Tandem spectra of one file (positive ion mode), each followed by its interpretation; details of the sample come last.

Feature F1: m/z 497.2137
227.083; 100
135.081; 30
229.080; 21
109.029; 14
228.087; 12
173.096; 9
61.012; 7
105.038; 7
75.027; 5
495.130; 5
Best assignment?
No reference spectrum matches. Ranked ion formulas (unconfirmed): C24H37N2O5S2+, score 0.09. RT = 6.6 min

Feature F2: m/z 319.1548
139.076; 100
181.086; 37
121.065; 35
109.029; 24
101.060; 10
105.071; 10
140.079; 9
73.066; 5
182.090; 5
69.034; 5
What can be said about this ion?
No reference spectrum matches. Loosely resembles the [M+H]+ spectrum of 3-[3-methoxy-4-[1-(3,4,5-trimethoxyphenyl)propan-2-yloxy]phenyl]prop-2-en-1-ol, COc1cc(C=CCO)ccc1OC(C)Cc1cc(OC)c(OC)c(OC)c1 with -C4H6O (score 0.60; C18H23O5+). Formula: undetermined. Low-mass fragments fit 105.071 C8H9+, 101.060 C5H9O2+, 73.066 C4H9O+. RT = 6.6 min

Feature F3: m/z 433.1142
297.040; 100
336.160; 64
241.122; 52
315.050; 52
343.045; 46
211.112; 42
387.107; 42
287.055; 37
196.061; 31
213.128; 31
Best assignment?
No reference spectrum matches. Formula: undetermined. RT = 6.6 min

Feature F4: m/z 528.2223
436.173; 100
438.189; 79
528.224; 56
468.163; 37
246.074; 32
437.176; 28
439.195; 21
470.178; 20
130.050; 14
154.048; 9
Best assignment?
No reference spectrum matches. Formula: undetermined. Low-mass fragments fit 130.050 C5H8NO3+. RT = 6.6 min

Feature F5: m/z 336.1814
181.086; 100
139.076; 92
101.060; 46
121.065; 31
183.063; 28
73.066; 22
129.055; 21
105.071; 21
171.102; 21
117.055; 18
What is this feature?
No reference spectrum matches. Ranked ion formulas (unconfirmed): C18H26NO5+, score 0.51. Assuming C18H26NO5+: fragments: 181.086 C10H13O3+, 171.102 C9H15O3+, 139.076 C8H11O2+, 129.055 C6H9O3+, 121.065 C8H9O+, 117.055 C5H9O3+, 105.071 C8H9+, 101.060 C5H9O2+, 73.066 C4H9O+. RT = 6.6 min

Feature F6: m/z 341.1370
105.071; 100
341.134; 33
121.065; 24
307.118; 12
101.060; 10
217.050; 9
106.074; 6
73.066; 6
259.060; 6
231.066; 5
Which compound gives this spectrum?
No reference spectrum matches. Formula: undetermined. Low-mass fragments fit 105.071 C8H9+, 101.060 C5H9O2+, 73.066 C4H9O+. RT = 6.6 min

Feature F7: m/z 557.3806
486.321; 100 = C29H44NO5+ (H9NO3 lost)
468.311; 75 = C29H42NO4+ (H11NO4 lost)
337.253; 46
151.039; 38 = C8H7O3+
487.324; 34
469.314; 27
132.066; 19 = C5H10NO3+
504.331; 17 = C29H46NO6+ (2 H2O + NH3 lost)
319.242; 14
338.256; 12
Which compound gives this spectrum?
Likely formula C29H49NO8 ([M+NH4]+, ion C29H53N2O8+). Class: Steroids and steroid derivatives. Estimated probability 0.90. RT = 6.7 min.
Structure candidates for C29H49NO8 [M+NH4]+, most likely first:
- CC(CCC(=O)NCC(=O)OCC(O)CO)C1CCC2C3C(O)CC4CC(O)CCC4(C)C3CC(O)C12C (in silico), p=0.21
- none of these, p=0.79

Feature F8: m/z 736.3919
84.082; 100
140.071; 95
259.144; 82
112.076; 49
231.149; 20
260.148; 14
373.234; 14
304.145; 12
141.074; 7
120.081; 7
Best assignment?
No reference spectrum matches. Formula: undetermined. Low-mass fragments fit 120.081 C8H10N+, 84.082 C5H10N+. Commonly read as 84.082 (lysine or pipecolate immonium), though other structures fit. RT = 6.7 min

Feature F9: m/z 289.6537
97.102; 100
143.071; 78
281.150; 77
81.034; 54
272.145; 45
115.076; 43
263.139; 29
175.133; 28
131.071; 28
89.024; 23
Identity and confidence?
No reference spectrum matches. Formula: undetermined. Low-mass fragments fit 89.024 C3H5O3+, 81.034 C5H5O+. RT = 6.7 min

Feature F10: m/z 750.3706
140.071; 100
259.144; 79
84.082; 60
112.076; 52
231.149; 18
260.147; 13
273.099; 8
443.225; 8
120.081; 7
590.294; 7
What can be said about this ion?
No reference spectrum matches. Formula: undetermined. Low-mass fragments fit 120.081 C8H10N+, 84.082 C5H10N+. Commonly read as 84.082 (lysine or pipecolate immonium), though other structures fit. RT = 6.7 min

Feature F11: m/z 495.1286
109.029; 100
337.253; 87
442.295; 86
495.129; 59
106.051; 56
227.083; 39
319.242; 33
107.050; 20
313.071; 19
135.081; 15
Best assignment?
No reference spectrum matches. Formula: undetermined. Low-mass fragments fit 109.029 C6H5O2+, 107.050 C7H7O+, 106.051 C3H8NO3+. RT = 6.7 min

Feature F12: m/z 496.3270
337.253; 100 = C24H33O+ (C3H13NO6 lost)
442.295; 85 = C27H40NO4+ (3 H2O lost)
109.029; 78 = C6H5O2+
106.051; 73 = C3H8NO3+
227.084; 54
319.243; 38 = C24H31+ (C3H15NO7 lost)
443.299; 28
338.256; 22
209.133; 19 = C16H17+
313.072; 18
Annotation?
[M+H]+ of C27H45NO7; probably Ser-CA, CC(CCC(=O)NC(CO)C(=O)O)C1CCC2C3C(O)CC4CC(O)CCC4(C)C3CC(O)C12C or a near isomer. Class: Steroids and steroid derivatives. Estimated probability 0.76. RT = 6.7 min

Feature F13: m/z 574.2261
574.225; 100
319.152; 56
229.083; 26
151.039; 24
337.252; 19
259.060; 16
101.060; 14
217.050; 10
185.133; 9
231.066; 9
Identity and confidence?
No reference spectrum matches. Formula: undetermined. RT = 6.7 min

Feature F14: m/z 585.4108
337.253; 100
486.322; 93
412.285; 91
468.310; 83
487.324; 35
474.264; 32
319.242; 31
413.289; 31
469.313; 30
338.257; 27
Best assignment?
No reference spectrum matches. Formula: undetermined. RT = 6.7 min

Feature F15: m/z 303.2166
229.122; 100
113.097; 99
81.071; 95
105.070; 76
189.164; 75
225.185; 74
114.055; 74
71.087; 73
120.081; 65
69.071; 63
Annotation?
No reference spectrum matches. Formula: undetermined. Low-mass fragments fit 120.081 C8H10N+, 105.070 C8H9+, 81.071 C6H9+, 71.087 C5H11+, 69.071 C5H9+. Commonly read as 120.081 (phenylalanine immonium), though other structures fit. RT = 6.7 min

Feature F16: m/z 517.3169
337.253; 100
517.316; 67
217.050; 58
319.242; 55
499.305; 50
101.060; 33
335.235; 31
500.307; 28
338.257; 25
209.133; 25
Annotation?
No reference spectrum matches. Ranked ion formulas (unconfirmed): C31H41N4O3+, score 0.18. Losses from the precursor: C6H12O6 to 337.253. Low-mass fragments fit 101.060 C5H9O2+. RT = 6.7 min

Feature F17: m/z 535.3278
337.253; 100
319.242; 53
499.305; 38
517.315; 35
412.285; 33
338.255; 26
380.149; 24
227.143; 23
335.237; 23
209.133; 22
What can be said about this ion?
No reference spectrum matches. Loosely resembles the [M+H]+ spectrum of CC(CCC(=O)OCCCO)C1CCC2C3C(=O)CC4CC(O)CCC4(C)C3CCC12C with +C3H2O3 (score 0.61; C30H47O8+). Formula: undetermined. RT = 6.7 min

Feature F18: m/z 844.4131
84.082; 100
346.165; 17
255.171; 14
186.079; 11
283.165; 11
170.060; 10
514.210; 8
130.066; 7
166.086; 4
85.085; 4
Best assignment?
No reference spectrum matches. Formula: undetermined. Low-mass fragments fit 130.066 C9H8N+, 84.082 C5H10N+. Commonly read as 84.082 (lysine or pipecolate immonium), though other structures fit. RT = 6.7 min

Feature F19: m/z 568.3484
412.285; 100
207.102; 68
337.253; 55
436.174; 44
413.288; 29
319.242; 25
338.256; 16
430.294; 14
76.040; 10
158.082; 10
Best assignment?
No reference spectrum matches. Formula: undetermined. Low-mass fragments fit 76.040 C2H6NO2+. RT = 6.7 min

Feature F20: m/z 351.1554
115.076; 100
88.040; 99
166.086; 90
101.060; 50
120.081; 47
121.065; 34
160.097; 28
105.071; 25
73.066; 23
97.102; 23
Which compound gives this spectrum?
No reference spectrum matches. Ranked ion formulas (unconfirmed): C17H23N2O6+, score 0.42. Low-mass fragments fit 120.081 C8H10N+, 105.071 C8H9+, 101.060 C5H9O2+, 97.102 C7H13+, 88.040 C3H6NO2+, 73.066 C4H9O+. Commonly read as 120.081 (phenylalanine immonium), though other structures fit. RT = 6.8 min

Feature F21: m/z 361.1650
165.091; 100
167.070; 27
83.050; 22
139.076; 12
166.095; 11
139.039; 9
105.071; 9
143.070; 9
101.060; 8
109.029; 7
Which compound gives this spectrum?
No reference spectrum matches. Ranked ion formulas (unconfirmed): C20H25O6+, score 0.78. Assuming C20H25O6+: peaks explained: 167.070 C9H11O3+, 165.091 C10H13O2+, 143.070 C7H11O3+, 139.076 C8H11O2+, 139.039 C7H7O3+, 109.029 C6H5O2+, 105.071 C8H9+, 101.060 C5H9O2+, 83.050 C5H7O+. RT = 6.8 min

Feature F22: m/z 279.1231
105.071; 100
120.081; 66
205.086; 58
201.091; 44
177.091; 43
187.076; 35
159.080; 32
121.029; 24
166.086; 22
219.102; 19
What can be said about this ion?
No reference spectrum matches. Formula: undetermined. Low-mass fragments fit 120.081 C8H10N+, 105.071 C8H9+. Commonly read as 120.081 (phenylalanine immonium), though other structures fit. RT = 6.8 min

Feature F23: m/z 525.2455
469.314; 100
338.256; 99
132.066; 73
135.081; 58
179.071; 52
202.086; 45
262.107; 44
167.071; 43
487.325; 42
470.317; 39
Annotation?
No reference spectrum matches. Formula: undetermined. Low-mass fragments fit 132.066 C5H10NO3+. RT = 6.8 min

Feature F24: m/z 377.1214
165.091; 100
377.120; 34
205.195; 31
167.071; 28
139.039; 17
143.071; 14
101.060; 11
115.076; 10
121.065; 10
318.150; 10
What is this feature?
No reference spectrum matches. Formula: undetermined. Low-mass fragments fit 101.060 C5H9O2+. RT = 6.8 min

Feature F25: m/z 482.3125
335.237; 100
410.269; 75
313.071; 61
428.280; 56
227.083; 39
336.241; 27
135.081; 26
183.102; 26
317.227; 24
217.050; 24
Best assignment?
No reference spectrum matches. Formula: undetermined. RT = 6.8 min

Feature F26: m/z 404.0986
345.061; 100 = C17H13O8+ (C2H5NO lost)
346.064; 21
327.050; 17 = C17H11O7+ (C2H7NO2 lost)
299.055; 7 = C16H11O6+ (C3H7NO3 lost)
369.060; 7 = C19H13O8+ (H2O + NH3 lost)
317.066; 4
328.053; 3
369.243; 3
347.067; 3
261.039; 3
What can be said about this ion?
Tentative composition C19H18NO9+. This ion alone may not settle the call. Estimated probability 0.54. RT = 6.8 min

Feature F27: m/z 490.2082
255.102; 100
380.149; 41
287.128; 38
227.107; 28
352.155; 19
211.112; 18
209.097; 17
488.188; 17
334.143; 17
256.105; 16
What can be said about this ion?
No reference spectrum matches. Ranked ion formulas (unconfirmed): C25H32NO9+, score 0.29. Losses from the precursor: C8H13NO5 to 287.128. RT = 6.8 min

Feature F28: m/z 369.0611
327.050; 100 = C17H11O7+ (C2H2O lost)
325.071; 46 = C18H13O6+ (CO2 lost)
367.081; 27
369.057; 26
121.065; 24
328.054; 21
349.071; 20
115.076; 19
217.050; 18 = C12H9O4+ (C7H4O4 lost)
297.097; 14
Best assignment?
Tentative composition C19H13O8+. This ion alone may not settle the call. Estimated probability 0.80. RT = 6.8 min

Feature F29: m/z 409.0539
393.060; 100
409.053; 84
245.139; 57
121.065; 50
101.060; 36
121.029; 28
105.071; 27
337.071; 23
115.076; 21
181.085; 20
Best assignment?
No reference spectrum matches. Formula: undetermined. Low-mass fragments fit 115.076 C6H11O2+, 105.071 C8H9+, 101.060 C5H9O2+. RT = 6.8 min

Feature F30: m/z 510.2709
209.118; 100 = C12H17O3+
109.029; 35 = C6H5O2+
117.055; 33 = C5H9O3+
135.081; 27 = C9H11O+
210.121; 13
452.168; 11
173.096; 10 = C12H13O+
433.092; 7
86.097; 7
465.118; 6
What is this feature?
Likely formula C26H36O9 ([M+NH4]+, ion C26H40NO9+). Class: Benzene and substituted derivatives. Estimated probability 0.74. RT = 6.8 min

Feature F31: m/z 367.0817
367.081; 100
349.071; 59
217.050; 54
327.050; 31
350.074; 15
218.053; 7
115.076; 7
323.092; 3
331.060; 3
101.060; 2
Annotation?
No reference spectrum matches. Ranked ion formulas (unconfirmed): C20H15O7+, score 0.89. Assuming C20H15O7+: fragment formulas: 349.071 C20H13O6+, 331.060 C20H11O5+, 327.050 C17H11O7+, 323.092 C19H15O5+, 217.050 C12H9O4+. RT = 6.8 min

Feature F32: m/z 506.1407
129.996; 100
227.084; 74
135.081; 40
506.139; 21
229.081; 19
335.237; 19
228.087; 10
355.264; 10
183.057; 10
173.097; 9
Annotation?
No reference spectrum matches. Ranked ion formulas (unconfirmed): C23H28N3O6S2+, score 0.10. RT = 6.8 min

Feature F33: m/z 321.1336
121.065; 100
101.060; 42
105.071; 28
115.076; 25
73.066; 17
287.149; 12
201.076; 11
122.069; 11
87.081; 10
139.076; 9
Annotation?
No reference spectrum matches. Ranked ion formulas (unconfirmed): C17H21O6+, score 0.70. The first would be C17H20O6 as [M+H]+. Assuming C17H21O6+: fragment formulas: 201.076 C9H13O5+, 139.076 C8H11O2+, 121.065 C8H9O+, 115.076 C6H11O2+, 105.071 C8H9+, 101.060 C5H9O2+, 87.081 C5H11O+, 73.066 C4H9O+. RT = 6.8 min

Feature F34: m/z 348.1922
244.097; 100 = C14H14NO3+ (C4H12N2O lost)
114.055; 40 = C5H8NO2+
245.100; 17
226.086; 14
198.092; 13 = C13H12NO+ (C5H14N2O3 lost)
200.107; 11 = C13H14NO+ (C5H12N2O3 lost)
115.076; 11 = C6H11O2+
303.134; 10 = C16H19N2O4+ (C2H7N lost)
232.097; 8 = C13H14NO3+ (C5H12N2O lost)
202.086; 6 = C12H12NO2+ (C6H14N2O2 lost)
Annotation?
Tentative composition C18H26N3O4+. This ion alone may not settle the call. Estimated probability 0.77. RT = 6.9 min

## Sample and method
Organism: Fusarium fujikuroi
MS platform: Q Exactive
Sample metadata: medium: low-nitrogen ICI medium (6 mM NH4NO3); treatment: unconditioned medium control; material: culture extract
Data set: Fusarium
Tags: Co-Culture 10% ICI 100% ICI
